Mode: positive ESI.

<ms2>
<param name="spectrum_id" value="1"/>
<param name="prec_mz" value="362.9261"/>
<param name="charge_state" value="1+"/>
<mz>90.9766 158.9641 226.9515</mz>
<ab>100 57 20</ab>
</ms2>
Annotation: Likely inorganic or metal-containing ion. Confidence 0.80. It comes off at 7.1 min.

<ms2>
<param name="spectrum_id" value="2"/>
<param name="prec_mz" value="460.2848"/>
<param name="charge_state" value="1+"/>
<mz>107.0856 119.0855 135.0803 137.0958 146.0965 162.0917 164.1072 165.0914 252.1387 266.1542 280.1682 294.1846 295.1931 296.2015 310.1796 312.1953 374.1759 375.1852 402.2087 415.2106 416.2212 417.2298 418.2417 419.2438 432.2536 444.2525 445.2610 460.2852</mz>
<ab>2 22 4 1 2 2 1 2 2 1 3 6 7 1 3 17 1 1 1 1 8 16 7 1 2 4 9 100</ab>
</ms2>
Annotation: Tentative composition C30H38NO3+. This scan alone may not settle the call. Confidence 0.75. It comes off at 6.9 min.
Peaks: 107.0856 C8H11+; 119.0855 C9H11+; 135.0803 C9H11O+; 146.0965 C10H12N+; 162.0917 C10H12NO+; 165.0914 C10H13O2+; 252.1387 C17H18NO+; 280.1682 C19H22NO+; 294.1846 C20H24NO+; 295.1931 C20H25NO+•; 296.2015 C20H26NO+; 310.1796 C20H24NO2+; 312.1953 C20H26NO2+; 416.2212 C27H30NO3+ (C3H8 lost); 417.2298 C27H31NO3+•; 432.2536 C28H34NO3+ (C2H4 lost); 444.2525 C29H34NO3+ (CH4 lost); 445.2610 C29H35NO3+•; 460.2852 precursor

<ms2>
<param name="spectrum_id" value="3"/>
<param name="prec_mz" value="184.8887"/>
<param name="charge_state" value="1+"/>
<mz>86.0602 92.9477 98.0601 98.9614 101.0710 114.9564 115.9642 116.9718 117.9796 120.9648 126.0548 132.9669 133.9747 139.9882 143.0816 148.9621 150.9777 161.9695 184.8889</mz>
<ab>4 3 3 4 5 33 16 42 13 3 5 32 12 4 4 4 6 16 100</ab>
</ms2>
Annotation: Likely inorganic or metal-containing ion. Confidence 0.80. It comes off at 7.1 min.

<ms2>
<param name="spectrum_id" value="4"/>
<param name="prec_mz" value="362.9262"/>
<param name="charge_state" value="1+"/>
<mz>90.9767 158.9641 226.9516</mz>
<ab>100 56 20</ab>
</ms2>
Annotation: Likely inorganic or metal-containing ion. Confidence 0.80. It comes off at 7.0 min.

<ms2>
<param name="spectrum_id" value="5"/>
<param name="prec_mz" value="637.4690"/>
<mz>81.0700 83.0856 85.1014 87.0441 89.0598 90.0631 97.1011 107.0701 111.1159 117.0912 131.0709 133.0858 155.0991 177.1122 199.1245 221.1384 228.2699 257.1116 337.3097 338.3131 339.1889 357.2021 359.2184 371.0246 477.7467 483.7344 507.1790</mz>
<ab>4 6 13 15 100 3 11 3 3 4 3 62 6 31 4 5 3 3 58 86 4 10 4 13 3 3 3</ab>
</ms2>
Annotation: By mass alone: 133.0858 C6H13O3+, 97.1011 C7H13+, 89.0598 C4H9O2+, 87.0441 C4H7O2+, 85.1014 C6H13+, 83.0856 C6H11+. Commonly read as 133.0858 (polyethylene glycol unit), 89.0598 (polyethylene glycol unit), though other structures fit. Formula: undetermined. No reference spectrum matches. It comes off at 7.2 min.

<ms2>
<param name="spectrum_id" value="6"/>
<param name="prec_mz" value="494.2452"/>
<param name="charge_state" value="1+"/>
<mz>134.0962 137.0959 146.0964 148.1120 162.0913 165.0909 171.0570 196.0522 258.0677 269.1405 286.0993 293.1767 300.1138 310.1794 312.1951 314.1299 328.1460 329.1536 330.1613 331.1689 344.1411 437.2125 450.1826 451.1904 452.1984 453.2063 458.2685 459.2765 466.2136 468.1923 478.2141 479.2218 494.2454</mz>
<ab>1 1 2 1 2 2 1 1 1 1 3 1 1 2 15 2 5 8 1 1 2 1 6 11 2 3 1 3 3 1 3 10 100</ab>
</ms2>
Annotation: Mass differences fit C2H4 to 466.2136, C3H6 to 452.1984. By mass alone: 146.0964 C10H12N+. Ranked ion formulas (unconfirmed): C30H37ClNO3+ (100% of fragment height). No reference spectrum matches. It comes off at 7.2 min.

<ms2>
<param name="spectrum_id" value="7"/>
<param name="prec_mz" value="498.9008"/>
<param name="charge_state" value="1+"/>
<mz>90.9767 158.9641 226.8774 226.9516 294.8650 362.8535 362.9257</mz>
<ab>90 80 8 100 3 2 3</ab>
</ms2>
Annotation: Reads as salt cluster ion (C7H3O10F6Na6+). Confidence 0.96. It comes off at 6.9 min.

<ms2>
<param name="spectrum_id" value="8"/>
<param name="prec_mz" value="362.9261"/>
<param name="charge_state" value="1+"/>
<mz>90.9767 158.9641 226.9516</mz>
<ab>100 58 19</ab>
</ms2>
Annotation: Likely inorganic or metal-containing ion. Confidence 0.80. It comes off at 7.2 min.

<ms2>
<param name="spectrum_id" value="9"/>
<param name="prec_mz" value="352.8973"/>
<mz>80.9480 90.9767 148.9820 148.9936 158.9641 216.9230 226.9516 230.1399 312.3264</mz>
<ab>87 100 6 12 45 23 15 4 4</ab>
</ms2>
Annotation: Likely inorganic or metal-containing ion. Confidence 0.80. It comes off at 7.0 min.

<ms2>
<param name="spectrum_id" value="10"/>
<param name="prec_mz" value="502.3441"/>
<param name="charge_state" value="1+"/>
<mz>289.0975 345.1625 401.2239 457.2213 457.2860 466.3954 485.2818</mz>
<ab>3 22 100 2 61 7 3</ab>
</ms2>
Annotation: Mass differences fit C2H7N to 457.2860. Ranked ion formulas (unconfirmed): C30H49NO3P+ (72% of fragment height). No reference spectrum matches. It comes off at 7.0 min.

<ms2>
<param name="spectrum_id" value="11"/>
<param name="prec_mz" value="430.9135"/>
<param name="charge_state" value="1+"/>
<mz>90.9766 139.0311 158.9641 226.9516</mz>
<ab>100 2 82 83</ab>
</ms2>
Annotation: Reads as salt cluster ion (C6H6O12Na7+). Confidence 0.84. It comes off at 7.0 min.

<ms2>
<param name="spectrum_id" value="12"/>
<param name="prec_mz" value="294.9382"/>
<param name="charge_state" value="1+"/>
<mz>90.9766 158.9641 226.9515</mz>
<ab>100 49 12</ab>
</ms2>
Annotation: Likely inorganic or metal-containing ion. Confidence 0.80. It comes off at 6.9 min.

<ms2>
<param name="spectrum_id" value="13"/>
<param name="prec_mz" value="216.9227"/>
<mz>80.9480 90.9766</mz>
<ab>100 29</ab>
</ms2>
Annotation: Reads as salt cluster ion (C2H2O4ClNa4+). Confidence 0.97. It comes off at 6.9 min.

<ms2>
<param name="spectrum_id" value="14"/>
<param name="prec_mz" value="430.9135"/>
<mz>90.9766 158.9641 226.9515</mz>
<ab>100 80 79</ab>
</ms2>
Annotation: Reads as salt cluster ion (C6H6O12Na7+). Confidence 0.84. It comes off at 7.2 min.

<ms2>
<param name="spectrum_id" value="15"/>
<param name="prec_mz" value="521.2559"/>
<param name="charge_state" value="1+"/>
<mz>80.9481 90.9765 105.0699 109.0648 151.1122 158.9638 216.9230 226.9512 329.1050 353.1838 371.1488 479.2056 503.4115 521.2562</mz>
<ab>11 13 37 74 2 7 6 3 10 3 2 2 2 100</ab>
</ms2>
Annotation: By mass alone: 109.0648 C7H9O+, 105.0699 C8H9+. Formula: undetermined. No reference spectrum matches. It comes off at 7.2 min.

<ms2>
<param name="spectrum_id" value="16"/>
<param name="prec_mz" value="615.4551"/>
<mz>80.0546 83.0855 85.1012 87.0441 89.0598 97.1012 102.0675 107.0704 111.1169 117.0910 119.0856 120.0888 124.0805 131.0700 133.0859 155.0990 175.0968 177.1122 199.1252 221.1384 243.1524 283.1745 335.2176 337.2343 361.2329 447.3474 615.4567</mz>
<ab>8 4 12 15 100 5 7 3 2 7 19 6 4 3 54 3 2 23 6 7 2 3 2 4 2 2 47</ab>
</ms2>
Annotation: By mass alone: 133.0859 C6H13O3+, 119.0856 C9H11+, 117.0910 C6H13O2+, 89.0598 C4H9O2+, 87.0441 C4H7O2+, 85.1012 C6H13+. Commonly read as 133.0859 (polyethylene glycol unit), 89.0598 (polyethylene glycol unit), though other structures fit. Formula: undetermined. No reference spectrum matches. It comes off at 7.1 min.

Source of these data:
Species: Homo sapiens
Acquired on: Q Exactive
Study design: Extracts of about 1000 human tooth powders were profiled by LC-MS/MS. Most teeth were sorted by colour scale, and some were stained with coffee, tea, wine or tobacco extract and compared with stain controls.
Clinical group: no disease reported
Method: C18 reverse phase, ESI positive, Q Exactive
Material: tooth powder
Extract: methanol-water (1:1)
Title: phase2 1000 teeth
